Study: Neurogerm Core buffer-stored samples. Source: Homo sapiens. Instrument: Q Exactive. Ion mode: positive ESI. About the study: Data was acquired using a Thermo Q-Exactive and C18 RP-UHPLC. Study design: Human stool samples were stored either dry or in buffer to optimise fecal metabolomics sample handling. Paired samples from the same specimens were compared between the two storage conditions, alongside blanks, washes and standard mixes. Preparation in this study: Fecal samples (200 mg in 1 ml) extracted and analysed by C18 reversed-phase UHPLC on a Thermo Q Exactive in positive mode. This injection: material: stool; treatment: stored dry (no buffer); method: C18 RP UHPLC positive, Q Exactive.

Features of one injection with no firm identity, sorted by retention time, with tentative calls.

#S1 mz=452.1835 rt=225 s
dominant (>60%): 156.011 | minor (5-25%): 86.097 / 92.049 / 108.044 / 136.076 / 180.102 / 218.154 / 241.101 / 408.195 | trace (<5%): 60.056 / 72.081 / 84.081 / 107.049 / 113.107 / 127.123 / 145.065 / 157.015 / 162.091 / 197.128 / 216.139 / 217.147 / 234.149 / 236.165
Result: Ion C21H30N3O6S+, likely [M+H]+ of C21H29N3O6S; structure open. Class: Benzene and substituted derivatives.
Annotated peaks: 408.195: C20H30N3O4S+ (CO2 lost) | 218.154: C14H20NO+ | 180.102: C10H14NO2+ | 162.091: C10H12NO+ | 156.011: C6H6NO2S+ | 136.076: C8H10NO+ | 113.107: C6H13N2+ | 108.044: C6H6NO+ | 107.049: C7H7O+ | 92.049: C6H6N+ | 86.097: C5H12N+
Ranked candidates for C21H29N3O6S [M+H]+: CC(C)CN(CC(O)C(Cc1ccc(O)cc1)NC(=O)O)S(=O)(=O)c1ccc(N)cc1 (in silico): 0.14 | not listed: 0.86

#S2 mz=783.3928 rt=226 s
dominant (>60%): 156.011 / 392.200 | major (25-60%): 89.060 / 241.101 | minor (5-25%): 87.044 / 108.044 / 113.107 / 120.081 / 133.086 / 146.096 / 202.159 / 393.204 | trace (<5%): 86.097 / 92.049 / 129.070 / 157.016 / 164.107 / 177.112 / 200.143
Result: [2M+H]+ of C20H29N3O3S; best candidate, uncertain: CC(C)CN(CC(O)C(N)Cc1ccccc1)S(=O)(=O)c1ccc(N)cc1. This ion alone may not settle the call.
Annotated peaks: 202.159: C14H20N+ | 164.107: C10H14NO+ | 156.011: C6H6NO2S+ | 146.096: C10H12N+ | 120.081: C8H10N+ | 113.107: C6H13N2+ | 108.044: C6H6NO+ | 87.044: C4H7O2+

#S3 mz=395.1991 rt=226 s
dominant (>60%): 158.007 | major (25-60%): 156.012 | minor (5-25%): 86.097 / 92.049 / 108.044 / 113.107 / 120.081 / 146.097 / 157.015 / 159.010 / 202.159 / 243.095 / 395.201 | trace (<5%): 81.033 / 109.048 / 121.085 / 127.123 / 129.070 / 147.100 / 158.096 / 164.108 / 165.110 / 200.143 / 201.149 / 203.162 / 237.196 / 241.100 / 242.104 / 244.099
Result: Low-mass fragments fit 146.097 C10H12N+, 120.081 C8H10N+, 113.107 C6H13N2+, 108.044 C6H6NO+, 92.049 C6H6N+, 86.097 C5H12N+.

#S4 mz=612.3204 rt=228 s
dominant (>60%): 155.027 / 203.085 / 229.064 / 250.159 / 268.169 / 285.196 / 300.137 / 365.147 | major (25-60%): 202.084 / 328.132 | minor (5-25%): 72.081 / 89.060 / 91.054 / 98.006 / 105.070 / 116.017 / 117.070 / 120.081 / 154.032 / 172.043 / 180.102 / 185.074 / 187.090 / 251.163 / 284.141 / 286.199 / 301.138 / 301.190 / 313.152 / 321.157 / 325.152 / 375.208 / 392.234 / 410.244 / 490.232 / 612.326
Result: Low-mass fragments fit 120.081 C8H10N+, 117.070 C9H9+, 105.070 C8H9+, 91.054 C7H7+, 89.060 C4H9O2+, 72.081 C4H10N+. Commonly read as 120.081 (phenylalanine immonium), though other structures fit.

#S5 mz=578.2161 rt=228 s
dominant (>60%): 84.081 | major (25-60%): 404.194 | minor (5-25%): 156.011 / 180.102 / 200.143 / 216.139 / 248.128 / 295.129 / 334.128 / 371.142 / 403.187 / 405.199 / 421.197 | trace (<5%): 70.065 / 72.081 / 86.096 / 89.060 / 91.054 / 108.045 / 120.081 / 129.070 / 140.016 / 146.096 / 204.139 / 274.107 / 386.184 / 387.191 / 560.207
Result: Low-mass fragments fit 84.081 C5H10N+. Commonly read as 84.081 (lysine or pipecolate immonium), though other structures fit. Candidate ion formulas, none certain: C27H36N3O9S+ 0.35.

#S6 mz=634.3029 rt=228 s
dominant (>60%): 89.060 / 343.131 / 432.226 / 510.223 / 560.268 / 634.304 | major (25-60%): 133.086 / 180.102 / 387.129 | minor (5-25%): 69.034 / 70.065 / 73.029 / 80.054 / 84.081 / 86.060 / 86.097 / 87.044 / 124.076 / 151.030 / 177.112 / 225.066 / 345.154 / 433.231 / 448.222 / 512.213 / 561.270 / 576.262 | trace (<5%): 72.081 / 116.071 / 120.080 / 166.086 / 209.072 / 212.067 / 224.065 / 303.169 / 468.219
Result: Low-mass fragments fit 133.086 C6H13O3+, 124.076 C7H10NO+, 89.060 C4H9O2+, 87.044 C4H7O2+, 86.097 C5H12N+, 86.060 C4H8NO+, 84.081 C5H10N+, 73.029 C3H5O2+, 70.065 C4H8N+, 69.034 C4H5O+. Commonly read as 133.086 (polyethylene glycol unit), 89.060 (polyethylene glycol unit), 86.097 (leucine or isoleucine immonium), though other structures fit.

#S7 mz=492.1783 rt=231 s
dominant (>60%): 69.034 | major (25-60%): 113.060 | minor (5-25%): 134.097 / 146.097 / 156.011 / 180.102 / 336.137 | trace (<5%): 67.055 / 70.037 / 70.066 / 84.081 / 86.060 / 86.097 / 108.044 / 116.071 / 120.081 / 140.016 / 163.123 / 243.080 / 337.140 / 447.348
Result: Low-mass fragments fit 146.097 C10H12N+, 134.097 C9H12N+, 113.060 C6H9O2+, 69.034 C4H5O+.

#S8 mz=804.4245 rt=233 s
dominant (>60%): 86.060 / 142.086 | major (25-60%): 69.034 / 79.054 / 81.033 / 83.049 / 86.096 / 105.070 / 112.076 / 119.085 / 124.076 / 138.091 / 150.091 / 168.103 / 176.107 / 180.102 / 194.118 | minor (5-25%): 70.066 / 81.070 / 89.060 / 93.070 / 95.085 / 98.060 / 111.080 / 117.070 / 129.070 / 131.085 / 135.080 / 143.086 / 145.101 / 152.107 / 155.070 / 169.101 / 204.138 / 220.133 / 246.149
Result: Tentative composition C37H58N9O11+. The call may need more than this one scan.
Annotated peaks: 246.149: C15H20NO2+ | 220.133: C13H18NO2+ | 204.138: C13H18NO+ | 194.118: C11H16NO2+ | 180.102: C10H14NO2+ | 176.107: C11H14NO+ | 169.101: C13H13+ | 168.103: C9H14NO2+ | 155.070: C8H11O3+ | 152.107: C9H14NO+ | 150.091: C9H12NO+ | 145.101: C11H13+ | 143.086: C11H11+ | 142.086: C7H12NO2+ | 138.091: C8H12NO+ | 135.080: C9H11O+ | 131.085: C10H11+ | 129.070: C10H9+ | 124.076: C7H10NO+ | 119.085: C9H11+ | 117.070: C9H9+ | 112.076: C6H10NO+ | 111.080: C7H11O+ | 105.070: C8H9+ | 98.060: C5H8NO+ | 95.085: C7H11+ | 93.070: C7H9+ | 86.096: C5H12N+ | 86.060: C4H8NO+ | 83.049: C5H7O+ | 81.070: C6H9+ | 81.033: C5H5O+ | 79.054: C6H7+ | 70.066: C4H8N+ | 69.034: C4H5O+

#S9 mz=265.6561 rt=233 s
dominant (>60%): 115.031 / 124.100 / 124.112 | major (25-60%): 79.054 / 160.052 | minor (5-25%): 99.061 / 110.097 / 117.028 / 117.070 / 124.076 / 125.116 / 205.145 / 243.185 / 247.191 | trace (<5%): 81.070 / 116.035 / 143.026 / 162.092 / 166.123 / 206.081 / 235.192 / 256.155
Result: No confident match or formula.

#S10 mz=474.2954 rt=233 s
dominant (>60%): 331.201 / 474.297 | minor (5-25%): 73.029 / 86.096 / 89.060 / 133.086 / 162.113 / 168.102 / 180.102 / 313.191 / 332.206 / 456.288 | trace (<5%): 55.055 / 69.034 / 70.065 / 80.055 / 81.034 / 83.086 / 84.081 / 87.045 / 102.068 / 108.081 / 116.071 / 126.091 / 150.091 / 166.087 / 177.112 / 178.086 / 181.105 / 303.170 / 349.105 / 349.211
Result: Low-mass fragments fit 162.113 C7H16NO3+, 133.086 C6H13O3+, 126.091 C7H12NO+, 89.060 C4H9O2+, 87.045 C4H7O2+, 86.096 C5H12N+, 84.081 C5H10N+, 73.029 C3H5O2+, 70.065 C4H8N+. Commonly read as 133.086 (polyethylene glycol unit), 89.060 (polyethylene glycol unit), though other structures fit.

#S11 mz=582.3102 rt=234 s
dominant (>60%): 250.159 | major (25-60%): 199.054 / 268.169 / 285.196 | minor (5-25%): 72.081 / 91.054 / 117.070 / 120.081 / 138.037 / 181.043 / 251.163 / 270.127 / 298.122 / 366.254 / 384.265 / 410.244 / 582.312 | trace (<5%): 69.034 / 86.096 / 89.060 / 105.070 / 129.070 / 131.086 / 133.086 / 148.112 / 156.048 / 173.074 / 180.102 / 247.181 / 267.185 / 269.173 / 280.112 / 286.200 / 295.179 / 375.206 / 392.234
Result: Low-mass fragments fit 120.081 C8H10N+, 117.070 C9H9+, 91.054 C7H7+, 72.081 C4H10N+. Commonly read as 120.081 (phenylalanine immonium), though other structures fit.

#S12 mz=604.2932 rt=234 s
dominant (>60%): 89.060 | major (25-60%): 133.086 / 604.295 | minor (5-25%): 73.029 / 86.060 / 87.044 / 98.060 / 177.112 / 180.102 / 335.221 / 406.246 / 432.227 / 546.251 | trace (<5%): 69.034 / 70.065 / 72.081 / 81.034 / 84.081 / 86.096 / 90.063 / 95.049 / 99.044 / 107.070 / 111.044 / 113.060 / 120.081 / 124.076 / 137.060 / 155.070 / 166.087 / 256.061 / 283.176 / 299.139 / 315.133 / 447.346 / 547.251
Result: Low-mass fragments fit 133.086 C6H13O3+, 98.060 C5H8NO+, 89.060 C4H9O2+, 87.044 C4H7O2+, 86.060 C4H8NO+, 73.029 C3H5O2+. Commonly read as 133.086 (polyethylene glycol unit), 89.060 (polyethylene glycol unit), though other structures fit.

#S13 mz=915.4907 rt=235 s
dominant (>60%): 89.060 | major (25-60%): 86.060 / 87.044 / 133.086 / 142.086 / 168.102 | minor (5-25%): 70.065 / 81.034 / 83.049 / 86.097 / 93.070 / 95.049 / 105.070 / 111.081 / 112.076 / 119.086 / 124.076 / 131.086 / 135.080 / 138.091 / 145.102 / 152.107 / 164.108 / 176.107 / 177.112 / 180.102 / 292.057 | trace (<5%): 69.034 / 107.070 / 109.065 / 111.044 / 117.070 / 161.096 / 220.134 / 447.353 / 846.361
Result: Ion C44H76NaO18+, likely [2M+Na]+ of C22H38O9; structure open. This ion alone may not settle the call.
Annotated peaks: 292.057: C14H12O7+• | 177.112: C8H17O4+ | 161.096: C11H13O+ | 145.102: C11H13+ | 135.080: C9H11O+ | 133.086: C6H13O3+ | 131.086: C10H11+ | 119.086: C9H11+ | 117.070: C9H9+ | 111.081: C7H11O+ | 111.044: C6H7O2+ | 109.065: C7H9O+ | 107.070: C4H11O3+ | 105.070: C8H9+ | 95.049: C6H7O+ | 93.070: C7H9+ | 89.060: C4H9O2+ | 87.044: C4H7O2+ | 83.049: C5H7O+ | 81.034: C5H5O+ | 69.034: C4H5O+

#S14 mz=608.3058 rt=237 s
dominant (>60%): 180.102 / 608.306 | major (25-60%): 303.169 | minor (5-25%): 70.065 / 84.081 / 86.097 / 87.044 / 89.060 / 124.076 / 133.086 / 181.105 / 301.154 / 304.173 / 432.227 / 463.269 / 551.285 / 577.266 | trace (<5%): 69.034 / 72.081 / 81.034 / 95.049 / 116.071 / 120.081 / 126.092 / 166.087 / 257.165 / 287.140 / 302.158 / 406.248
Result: Low-mass fragments fit 133.086 C6H13O3+, 124.076 C7H10NO+, 89.060 C4H9O2+, 87.044 C4H7O2+, 86.097 C5H12N+, 84.081 C5H10N+, 70.065 C4H8N+.

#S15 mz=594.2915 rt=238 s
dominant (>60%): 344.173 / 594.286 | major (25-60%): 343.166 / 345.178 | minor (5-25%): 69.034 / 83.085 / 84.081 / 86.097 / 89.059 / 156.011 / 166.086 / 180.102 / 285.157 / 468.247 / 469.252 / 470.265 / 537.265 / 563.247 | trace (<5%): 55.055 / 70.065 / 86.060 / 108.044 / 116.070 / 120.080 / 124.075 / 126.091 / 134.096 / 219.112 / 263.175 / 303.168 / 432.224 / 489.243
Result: Low-mass fragments fit 89.059 C4H9O2+, 86.097 C5H12N+, 84.081 C5H10N+, 83.085 C6H11+, 69.034 C4H5O+.

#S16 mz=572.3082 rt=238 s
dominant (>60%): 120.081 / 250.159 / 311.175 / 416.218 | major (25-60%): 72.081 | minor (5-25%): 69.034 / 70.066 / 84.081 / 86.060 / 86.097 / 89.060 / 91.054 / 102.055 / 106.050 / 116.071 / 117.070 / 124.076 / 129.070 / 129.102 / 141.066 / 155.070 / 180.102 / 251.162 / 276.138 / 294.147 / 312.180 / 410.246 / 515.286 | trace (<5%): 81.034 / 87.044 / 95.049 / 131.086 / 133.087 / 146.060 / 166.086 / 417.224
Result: Low-mass fragments fit 155.070 C8H11O3+, 129.102 C6H13N2O+, 129.070 C10H9+, 124.076 C7H10NO+, 120.081 C8H10N+, 117.070 C9H9+, 116.071 C5H10NO2+, 106.050 C3H8NO3+, 102.055 C4H8NO2+, 91.054 C7H7+, 89.060 C4H9O2+, 86.097 C5H12N+, 86.060 C4H8NO+, 84.081 C5H10N+, 72.081 C4H10N+, 70.066 C4H8N+, 69.034 C4H5O+. Commonly read as 120.081 (phenylalanine immonium), 91.054 (benzyl or tropylium), 70.066 (proline immonium), though other structures fit.
